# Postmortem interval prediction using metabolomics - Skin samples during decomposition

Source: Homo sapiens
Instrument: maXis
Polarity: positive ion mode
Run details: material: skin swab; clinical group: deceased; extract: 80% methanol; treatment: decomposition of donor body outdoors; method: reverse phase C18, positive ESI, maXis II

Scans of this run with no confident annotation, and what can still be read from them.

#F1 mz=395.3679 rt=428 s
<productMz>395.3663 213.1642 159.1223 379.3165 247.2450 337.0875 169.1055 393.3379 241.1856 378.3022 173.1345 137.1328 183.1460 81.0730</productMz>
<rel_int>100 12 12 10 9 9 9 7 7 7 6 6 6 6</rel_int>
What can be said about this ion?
Best ion formula, uncertain: C29H47+. This scan alone may not settle the call.

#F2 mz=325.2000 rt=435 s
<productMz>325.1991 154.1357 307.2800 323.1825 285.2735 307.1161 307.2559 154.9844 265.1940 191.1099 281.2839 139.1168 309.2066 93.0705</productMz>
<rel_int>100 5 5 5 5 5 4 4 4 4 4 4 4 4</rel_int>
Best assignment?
Best ion formula, uncertain: C16H30NaO5+. This ion alone may not settle the call.

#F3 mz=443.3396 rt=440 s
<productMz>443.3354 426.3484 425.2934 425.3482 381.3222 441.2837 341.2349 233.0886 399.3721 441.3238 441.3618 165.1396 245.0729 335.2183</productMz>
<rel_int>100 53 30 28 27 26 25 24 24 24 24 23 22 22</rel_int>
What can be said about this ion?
Small ions: 165.1396 C10H17N2+.

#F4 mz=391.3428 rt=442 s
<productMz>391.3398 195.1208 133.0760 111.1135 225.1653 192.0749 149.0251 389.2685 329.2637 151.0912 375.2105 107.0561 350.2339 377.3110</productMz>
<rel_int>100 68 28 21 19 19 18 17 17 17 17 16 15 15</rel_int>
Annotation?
Best ion formula, uncertain: C22H47O5+. This scan alone may not settle the call. Much of the strong signal is not assigned to this ion.

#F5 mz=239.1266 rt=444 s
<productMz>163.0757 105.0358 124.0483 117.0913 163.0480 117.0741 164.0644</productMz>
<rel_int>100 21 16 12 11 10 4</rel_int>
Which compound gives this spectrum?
Likely formula C13H18O4 ([M+H]+, ion C13H19O4+). Class: Benzene and substituted derivatives. This scan alone may not settle the call.
Peak formulas, by exact mass: m/z 117.0913 C6H13O2+; m/z 163.0757 C10H11O2+

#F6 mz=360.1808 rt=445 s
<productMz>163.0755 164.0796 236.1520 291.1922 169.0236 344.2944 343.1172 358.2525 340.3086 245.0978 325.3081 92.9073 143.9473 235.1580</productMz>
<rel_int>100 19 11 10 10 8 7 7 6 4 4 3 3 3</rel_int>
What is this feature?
[M+NH4]+ of C20H22O5; probably Di(propylene glycol) dibenzoate, CC(COCC(C)OC(=O)c1ccccc1)OC(=O)c1ccccc1 or a near isomer. Class: Benzene and substituted derivatives. This scan alone may not settle the call.
Peak formulas, by exact mass: m/z 163.0755 C10H11O2+
Structure candidates for C20H22O5 [M+NH4]+, most likely first: 46% Di(propylene glycol) dibenzoate, CC(COCC(C)OC(=O)c1ccccc1)OC(=O)c1ccccc1; 19% 2-(2-benzoyloxypropoxy)propyl benzoate, CC(COC(=O)c1ccccc1)OCC(C)OC(=O)c1ccccc1; 9% 2-(1-benzoyloxypropan-2-yloxy)propyl benzoate, CC(COC(=O)c1ccccc1)OC(C)COC(=O)c1ccccc1; 8% 3-(3-benzoyloxypropoxy)propyl benzoate, O=C(OCCCOCCCOC(=O)c1ccccc1)c1ccccc1; 18% other

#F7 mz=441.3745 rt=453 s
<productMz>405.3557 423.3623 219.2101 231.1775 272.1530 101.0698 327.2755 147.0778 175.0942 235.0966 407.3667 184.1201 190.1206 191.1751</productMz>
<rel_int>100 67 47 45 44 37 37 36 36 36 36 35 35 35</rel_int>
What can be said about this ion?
Losses from the precursor: H2O to 423.3623, 2 H2O to 405.3557. Small ions: 101.0698 C4H9N2O+.

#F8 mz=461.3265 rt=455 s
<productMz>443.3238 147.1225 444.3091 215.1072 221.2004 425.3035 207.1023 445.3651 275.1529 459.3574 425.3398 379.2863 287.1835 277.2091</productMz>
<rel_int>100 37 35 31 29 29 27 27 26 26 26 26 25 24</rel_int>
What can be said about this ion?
Losses from the precursor: 2 H2O to 425.3035.

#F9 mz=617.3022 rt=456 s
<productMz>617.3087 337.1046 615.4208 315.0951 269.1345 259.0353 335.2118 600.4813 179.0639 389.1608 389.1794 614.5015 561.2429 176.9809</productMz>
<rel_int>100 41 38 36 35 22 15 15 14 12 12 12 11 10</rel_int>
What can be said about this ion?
Losses from the precursor: C4H8 to 561.2429.

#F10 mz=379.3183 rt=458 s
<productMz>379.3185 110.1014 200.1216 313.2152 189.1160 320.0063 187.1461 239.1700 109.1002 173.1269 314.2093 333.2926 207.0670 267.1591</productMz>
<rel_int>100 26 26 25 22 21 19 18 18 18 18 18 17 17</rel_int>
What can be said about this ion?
Best ion formula, uncertain: C22H44NaO3+. This ion alone may not settle the call. Much of the strong signal is not assigned to this ion.

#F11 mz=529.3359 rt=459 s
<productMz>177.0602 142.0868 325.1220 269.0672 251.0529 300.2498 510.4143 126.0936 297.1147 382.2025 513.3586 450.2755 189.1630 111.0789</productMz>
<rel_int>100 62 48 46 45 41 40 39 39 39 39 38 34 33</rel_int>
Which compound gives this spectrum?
Best ion formula, uncertain: C28H49O9+. This scan alone may not settle the call. Much of the strong signal is not assigned to this ion.

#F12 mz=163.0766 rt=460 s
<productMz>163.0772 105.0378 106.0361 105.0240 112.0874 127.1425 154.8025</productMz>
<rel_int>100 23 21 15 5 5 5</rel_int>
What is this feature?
Best ion formula, uncertain: C10H11O2+. This scan alone may not settle the call.

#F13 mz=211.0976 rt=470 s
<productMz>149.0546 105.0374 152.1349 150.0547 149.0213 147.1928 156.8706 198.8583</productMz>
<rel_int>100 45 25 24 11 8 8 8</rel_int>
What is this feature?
Composition C11H15O4+; not identified further. This scan alone may not settle the call. Much of the strong signal is not assigned to this ion.

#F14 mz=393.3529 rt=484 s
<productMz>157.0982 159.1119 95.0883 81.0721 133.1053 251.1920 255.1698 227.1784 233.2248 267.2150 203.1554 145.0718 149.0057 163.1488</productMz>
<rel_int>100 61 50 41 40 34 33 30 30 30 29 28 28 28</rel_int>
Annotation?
Best ion formula, uncertain: C29H45+. This scan alone may not settle the call. Much of the strong signal is not assigned to this ion.

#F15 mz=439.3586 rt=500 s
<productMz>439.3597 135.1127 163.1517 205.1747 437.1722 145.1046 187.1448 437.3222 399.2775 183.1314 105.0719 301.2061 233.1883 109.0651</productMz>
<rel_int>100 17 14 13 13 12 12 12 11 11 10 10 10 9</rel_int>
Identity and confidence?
Best ion formula, uncertain: C30H47O2+. This scan alone may not settle the call. Much of the strong signal is not assigned to this ion.

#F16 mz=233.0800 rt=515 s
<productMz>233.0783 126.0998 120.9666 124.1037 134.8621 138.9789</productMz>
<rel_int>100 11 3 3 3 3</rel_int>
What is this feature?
Best ion formula, uncertain: C11H14NaO4+. This scan alone may not settle the call.

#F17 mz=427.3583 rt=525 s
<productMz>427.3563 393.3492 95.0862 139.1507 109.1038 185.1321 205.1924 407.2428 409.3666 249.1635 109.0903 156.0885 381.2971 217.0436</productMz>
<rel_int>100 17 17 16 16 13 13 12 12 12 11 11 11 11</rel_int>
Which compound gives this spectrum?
Best ion formula, uncertain: C29H47O2+. This scan alone may not settle the call. Much of the strong signal is not assigned to this ion.

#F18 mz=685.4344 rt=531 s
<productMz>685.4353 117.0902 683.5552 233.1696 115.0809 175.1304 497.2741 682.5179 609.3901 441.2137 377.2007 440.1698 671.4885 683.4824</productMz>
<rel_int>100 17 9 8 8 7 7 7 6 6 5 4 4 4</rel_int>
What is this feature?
Composition C42H63NaO4P+; not identified further. This ion alone may not settle the call.

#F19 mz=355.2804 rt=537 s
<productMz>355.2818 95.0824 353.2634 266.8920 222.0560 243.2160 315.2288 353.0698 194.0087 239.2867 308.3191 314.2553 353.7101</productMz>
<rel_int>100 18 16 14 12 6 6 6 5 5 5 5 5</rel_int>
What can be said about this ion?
Best ion formula, uncertain: C21H39O4+. This scan alone may not settle the call.

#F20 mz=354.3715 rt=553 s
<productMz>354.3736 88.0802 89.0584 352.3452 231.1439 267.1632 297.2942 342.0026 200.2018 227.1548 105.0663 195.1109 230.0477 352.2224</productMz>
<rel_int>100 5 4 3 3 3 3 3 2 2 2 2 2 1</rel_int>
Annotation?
Best ion formula, uncertain: C23H48NO+. This scan alone may not settle the call.

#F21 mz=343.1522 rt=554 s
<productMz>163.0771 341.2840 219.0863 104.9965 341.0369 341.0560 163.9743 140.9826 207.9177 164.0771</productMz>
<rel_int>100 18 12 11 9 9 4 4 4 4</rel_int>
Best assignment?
[M+H]+ of C20H22O5, probably Di(propylene glycol) dibenzoate, CC(COCC(C)OC(=O)c1ccccc1)OC(=O)c1ccccc1.
Peak formulas, by exact mass: m/z 163.0771 C10H11O2+
Structure candidates for C20H22O5 [M+H]+, most likely first: 77% Di(propylene glycol) dibenzoate, CC(COCC(C)OC(=O)c1ccccc1)OC(=O)c1ccccc1; 23% other

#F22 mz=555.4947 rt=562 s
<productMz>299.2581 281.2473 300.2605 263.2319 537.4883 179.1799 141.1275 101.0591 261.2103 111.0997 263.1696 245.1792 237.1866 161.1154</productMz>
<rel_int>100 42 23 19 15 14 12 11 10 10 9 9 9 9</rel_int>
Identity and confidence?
Best ion formula, uncertain: C34H67O5+.
Peak formulas, by exact mass: m/z 101.0591 C5H9O2+; m/z 141.1275 C9H17O+; m/z 179.1799 C13H23+; m/z 237.1866 C15H25O2+; m/z 281.2473 C18H33O2+; m/z 299.2581 C18H35O3+; m/z 537.4883 C34H65O4+

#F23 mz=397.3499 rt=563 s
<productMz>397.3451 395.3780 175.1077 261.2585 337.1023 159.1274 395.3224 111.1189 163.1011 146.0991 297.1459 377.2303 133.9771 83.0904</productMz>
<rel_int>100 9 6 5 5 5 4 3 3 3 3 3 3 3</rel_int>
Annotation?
Best ion formula, uncertain: C28H45O+. This scan alone may not settle the call.

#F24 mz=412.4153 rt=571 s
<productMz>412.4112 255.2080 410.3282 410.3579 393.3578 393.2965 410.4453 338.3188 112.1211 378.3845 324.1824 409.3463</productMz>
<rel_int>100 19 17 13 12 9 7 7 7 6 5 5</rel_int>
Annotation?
Best ion formula, uncertain: C26H54NO2+. This scan alone may not settle the call.

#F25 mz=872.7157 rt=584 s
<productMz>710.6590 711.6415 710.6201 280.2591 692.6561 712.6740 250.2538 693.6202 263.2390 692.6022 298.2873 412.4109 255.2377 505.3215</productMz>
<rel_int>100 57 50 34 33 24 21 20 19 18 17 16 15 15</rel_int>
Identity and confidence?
Best ion formula, uncertain: C50H98NO10+.
Peak formulas, by exact mass: m/z 250.2538 C17H32N+; m/z 263.2390 C18H31O+; m/z 412.4109 C26H54NO2+; m/z 692.6022 C39H82NO8+; m/z 692.6561 C44H86NO4+; m/z 693.6202 C47H81O3+

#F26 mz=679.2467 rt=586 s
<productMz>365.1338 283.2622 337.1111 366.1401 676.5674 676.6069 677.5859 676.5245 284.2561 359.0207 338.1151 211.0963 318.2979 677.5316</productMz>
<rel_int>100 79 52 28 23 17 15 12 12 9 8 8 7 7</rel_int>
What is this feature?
No annotation.

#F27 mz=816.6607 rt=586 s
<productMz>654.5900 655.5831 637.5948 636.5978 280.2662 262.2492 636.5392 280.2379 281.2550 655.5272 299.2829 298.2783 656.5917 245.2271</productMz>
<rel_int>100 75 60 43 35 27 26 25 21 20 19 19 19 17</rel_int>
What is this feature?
Best ion formula, uncertain: C46H90NO10+. This scan alone may not settle the call.
Peak formulas, by exact mass: m/z 245.2271 C18H29+; m/z 280.2662 C18H34NO+; m/z 636.5392 C35H74NO8+; m/z 636.5978 C40H78NO4+; m/z 637.5948 C44H77O2+; m/z 655.5831 C40H79O6+; m/z 656.5917 C43H78NO3+

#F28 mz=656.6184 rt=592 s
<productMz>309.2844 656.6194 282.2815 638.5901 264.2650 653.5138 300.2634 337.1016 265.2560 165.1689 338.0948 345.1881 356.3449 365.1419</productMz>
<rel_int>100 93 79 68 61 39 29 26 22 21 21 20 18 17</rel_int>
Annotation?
Best ion formula, uncertain: C40H82NO5+.

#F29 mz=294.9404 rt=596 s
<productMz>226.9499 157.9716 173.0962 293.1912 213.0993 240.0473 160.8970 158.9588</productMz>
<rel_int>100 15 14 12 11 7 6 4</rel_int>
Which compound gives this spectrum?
Likely salt cluster ion: C4H4O8Na5+. This scan alone may not settle the call.

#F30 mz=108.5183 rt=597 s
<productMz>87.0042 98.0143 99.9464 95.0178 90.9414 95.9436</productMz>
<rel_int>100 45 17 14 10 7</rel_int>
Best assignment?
Reads as inorganic or metal-containing ion. This scan alone may not settle the call.
